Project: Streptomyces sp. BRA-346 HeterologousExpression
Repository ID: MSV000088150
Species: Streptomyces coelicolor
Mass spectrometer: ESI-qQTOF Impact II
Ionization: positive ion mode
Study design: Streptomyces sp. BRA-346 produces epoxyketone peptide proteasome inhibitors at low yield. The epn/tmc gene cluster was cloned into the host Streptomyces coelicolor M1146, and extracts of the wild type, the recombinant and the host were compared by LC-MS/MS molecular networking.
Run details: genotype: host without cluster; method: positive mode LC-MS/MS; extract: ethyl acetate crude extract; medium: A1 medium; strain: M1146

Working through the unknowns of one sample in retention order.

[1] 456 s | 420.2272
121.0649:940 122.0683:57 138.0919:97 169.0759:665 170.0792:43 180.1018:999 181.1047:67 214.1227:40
Formula candidates: C25H30N3O3+ (score 0.50, explains 89%). Top candidate: [M+H]+ of C25H29N3O3. Small ions: 138.0919 C8H12NO+, 121.0649 C8H9O+.

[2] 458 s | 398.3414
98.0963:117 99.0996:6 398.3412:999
Tentatively Solanidine, CC1CCC2C(C)C3C(CC4C5CC=C6CC(O)CCC6(C)C5CCC43C)N2C1 (C27H43NO, [M+H]+).
Structure candidates for C27H43NO [M+H]+, most likely first: Solanidine, CC1CCC2C(C)C3C(CC4C5CC=C6CC(O)CCC6(C)C5CCC43C)N2C1: 56% | CC1=C2CC3C(CC=C4CC(O)CCC43C)C2CCC1C(C)C1CCC(C)CN1: 5% | something else: 39%

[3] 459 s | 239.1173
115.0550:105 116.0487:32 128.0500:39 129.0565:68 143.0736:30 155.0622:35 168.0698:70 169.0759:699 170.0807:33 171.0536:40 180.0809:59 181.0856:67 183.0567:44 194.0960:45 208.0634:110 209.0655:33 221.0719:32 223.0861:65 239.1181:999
C15H15N2O+; most likely C15H14N2O as [M+H]+. No structure assigned.

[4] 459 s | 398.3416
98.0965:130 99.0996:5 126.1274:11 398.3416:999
Likely Solanidine, CC1CCC2C(C)C3C(CC4C5CC=C6CC(O)CCC6(C)C5CCC43C)N2C1 (C27H43NO, [M+H]+).
Structure candidates for C27H43NO [M+H]+, most likely first: Solanidine, CC1CCC2C(C)C3C(CC4C5CC=C6CC(O)CCC6(C)C5CCC43C)N2C1: 72% | CC1CCC2C(C)C3C(CC4C5CCC6=CC(O)CCC6(C)C5CCC43C)N2C1: 10% | Veralinine, CC1CCC(C(C)C2(C)CCC3C2=CCC2C3CC=C3CC(O)CCC32C)NC1: 5% | something else: 13%

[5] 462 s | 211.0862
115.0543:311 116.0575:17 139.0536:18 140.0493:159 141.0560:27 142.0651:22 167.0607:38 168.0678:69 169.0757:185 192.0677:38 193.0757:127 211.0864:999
[M+H]+ of C13H10N2O; a weak lead is 1-acetyl beta carboline, CC(=O)c1nccc2c1[nH]c1ccccc12 or something close to it.
Structure candidates for C13H10N2O [M+H]+, most likely first: 1-acetyl beta carboline, CC(=O)c1nccc2c1[nH]c1ccccc12: 48% | 1-(1H-perimidin-2-yl)ethanone, CC(=O)C1=Nc2cccc3cccc(c23)N1: 6% | 1-(9H-pyrido[3,4-b]indol-4-yl)ethanone, CC(=O)c1cncc2[nH]c3ccccc3c12: 3% | something else: 43%

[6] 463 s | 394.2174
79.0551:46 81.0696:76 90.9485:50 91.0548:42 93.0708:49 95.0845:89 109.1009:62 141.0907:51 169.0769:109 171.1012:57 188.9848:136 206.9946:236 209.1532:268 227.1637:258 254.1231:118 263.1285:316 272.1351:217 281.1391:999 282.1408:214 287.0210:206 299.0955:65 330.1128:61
Small ions: 141.0907 C8H13O2+, 109.1009 C8H13+, 81.0696 C6H9+.

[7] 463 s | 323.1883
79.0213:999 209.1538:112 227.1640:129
Formula candidates: C15H31O5S+ (score 0.83, explains 86%). Top candidate: [M+H]+ of C15H30O5S.

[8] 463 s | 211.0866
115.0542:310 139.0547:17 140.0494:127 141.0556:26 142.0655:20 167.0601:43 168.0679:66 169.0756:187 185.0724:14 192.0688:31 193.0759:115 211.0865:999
[M+H]+ of C13H10N2O; a weak lead is 1-acetyl beta carboline, CC(=O)c1nccc2c1[nH]c1ccccc12 or something close to it.
Structure candidates for C13H10N2O [M+H]+, most likely first: 1-acetyl beta carboline, CC(=O)c1nccc2c1[nH]c1ccccc12: 48% | 1-(1H-perimidin-2-yl)ethanone, CC(=O)C1=Nc2cccc3cccc(c23)N1: 6% | 1-(9H-pyrido[3,4-b]indol-4-yl)ethanone, CC(=O)c1cncc2[nH]c3ccccc3c12: 3% | something else: 43%

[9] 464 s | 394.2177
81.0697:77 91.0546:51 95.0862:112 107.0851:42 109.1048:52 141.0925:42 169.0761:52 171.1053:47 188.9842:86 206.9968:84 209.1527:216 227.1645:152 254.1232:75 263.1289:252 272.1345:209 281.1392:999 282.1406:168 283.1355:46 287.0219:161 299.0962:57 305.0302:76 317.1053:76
Formula candidates: C16H32N3O8+ (score 0.13, explains 52%). Small ions: 95.0862 C7H11+, 91.0546 C7H7+, 81.0697 C6H9+.

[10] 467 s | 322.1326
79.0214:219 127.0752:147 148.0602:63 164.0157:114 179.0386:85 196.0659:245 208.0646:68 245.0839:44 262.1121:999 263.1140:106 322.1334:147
C14H20N5O2S+; most likely C14H19N5O2S as [M+H]+. No structure assigned.

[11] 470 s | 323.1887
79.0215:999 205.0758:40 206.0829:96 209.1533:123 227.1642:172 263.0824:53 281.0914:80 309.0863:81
Formula candidates: C15H31O5S+ (score 0.52, explains 57%). Top candidate: [M+H]+ of C15H30O5S.

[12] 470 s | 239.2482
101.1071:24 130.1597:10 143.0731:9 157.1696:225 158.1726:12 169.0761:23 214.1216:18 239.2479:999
C15H31N2+; most likely C15H30N2 as [M+H]+. No structure assigned.
Structure candidates for C15H30N2 [M+H]+, most likely first: CCCCN(C=NC1CCCCC1)CCCC (in silico): 18% | something else: 82%

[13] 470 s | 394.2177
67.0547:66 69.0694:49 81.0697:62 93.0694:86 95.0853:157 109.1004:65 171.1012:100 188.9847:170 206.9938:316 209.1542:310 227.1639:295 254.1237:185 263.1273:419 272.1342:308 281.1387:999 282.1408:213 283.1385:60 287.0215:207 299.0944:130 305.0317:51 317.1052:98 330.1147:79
Small ions: 95.0853 C7H11+, 93.0694 C7H9+, 67.0547 C5H7+.

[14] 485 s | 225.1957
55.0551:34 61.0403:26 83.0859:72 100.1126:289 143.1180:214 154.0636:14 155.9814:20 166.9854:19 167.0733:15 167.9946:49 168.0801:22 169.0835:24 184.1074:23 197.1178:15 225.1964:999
C13H24N2O, seen as [M+H]+; assigned to Dicyclohexylurea, O=C(NC1CCCCC1)NC1CCCCC1. Likely class: Organic carbonic acids and derivatives. This scan alone may not settle the call.
Structure candidates for C13H24N2O [M+H]+, most likely first: Dicyclohexylurea, O=C(NC1CCCCC1)NC1CCCCC1: 93% | something else: 7%

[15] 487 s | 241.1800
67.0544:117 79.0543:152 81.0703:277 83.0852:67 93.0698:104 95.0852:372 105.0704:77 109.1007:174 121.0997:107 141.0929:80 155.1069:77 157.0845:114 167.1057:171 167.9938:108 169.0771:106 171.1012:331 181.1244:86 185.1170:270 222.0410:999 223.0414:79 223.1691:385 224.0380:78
C14H25O3+; most likely C14H24O3 as [M+H]+. No structure assigned.

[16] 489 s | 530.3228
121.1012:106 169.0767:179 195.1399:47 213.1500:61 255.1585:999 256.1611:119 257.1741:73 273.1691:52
Small ions: 169.0767 C11H9N2+, 121.1012 C9H13+.

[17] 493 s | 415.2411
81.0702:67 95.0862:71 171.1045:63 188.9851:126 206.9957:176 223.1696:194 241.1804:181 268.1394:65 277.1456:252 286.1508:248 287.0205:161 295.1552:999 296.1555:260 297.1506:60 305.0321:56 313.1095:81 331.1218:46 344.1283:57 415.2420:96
Small ions: 95.0862 C7H11+, 81.0702 C6H9+.

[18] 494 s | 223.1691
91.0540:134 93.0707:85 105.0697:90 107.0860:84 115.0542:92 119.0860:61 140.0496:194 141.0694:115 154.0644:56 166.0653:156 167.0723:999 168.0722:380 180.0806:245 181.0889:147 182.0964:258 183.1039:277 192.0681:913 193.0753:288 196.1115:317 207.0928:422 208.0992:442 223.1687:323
Tentative composition C14H23O2+. Some main peaks are unassigned, so the spectrum may be mixed.

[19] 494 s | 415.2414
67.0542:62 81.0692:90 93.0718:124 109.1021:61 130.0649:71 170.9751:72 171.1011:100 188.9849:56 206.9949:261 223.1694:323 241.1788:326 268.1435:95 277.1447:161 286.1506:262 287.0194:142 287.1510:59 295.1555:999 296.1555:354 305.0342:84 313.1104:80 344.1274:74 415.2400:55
Small ions: 130.0649 C9H8N+, 67.0542 C5H7+.

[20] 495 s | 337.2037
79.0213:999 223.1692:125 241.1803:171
Formula candidates: C16H33O5S+ (score 0.16, explains 71%).

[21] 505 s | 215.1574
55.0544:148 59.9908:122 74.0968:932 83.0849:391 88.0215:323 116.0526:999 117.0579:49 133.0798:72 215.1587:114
Likely 3-cyclohexyl-1,1-diethylthiourea, CCN(CC)C(=S)NC1CCCCC1 (C11H22N2S, [M+H]+). Likely class: Thioureas.
Structure candidates for C11H22N2S [M+H]+, most likely first: 3-cyclohexyl-1,1-diethylthiourea, CCN(CC)C(=S)NC1CCCCC1: 76% | something else: 24%

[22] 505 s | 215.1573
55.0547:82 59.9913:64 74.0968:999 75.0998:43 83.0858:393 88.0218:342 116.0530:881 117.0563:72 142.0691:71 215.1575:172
Likely 3-cyclohexyl-1,1-diethylthiourea, CCN(CC)C(=S)NC1CCCCC1 (C11H22N2S, [M+H]+).
Structure candidates for C11H22N2S [M+H]+, most likely first: 3-cyclohexyl-1,1-diethylthiourea, CCN(CC)C(=S)NC1CCCCC1: 76% | something else: 24%
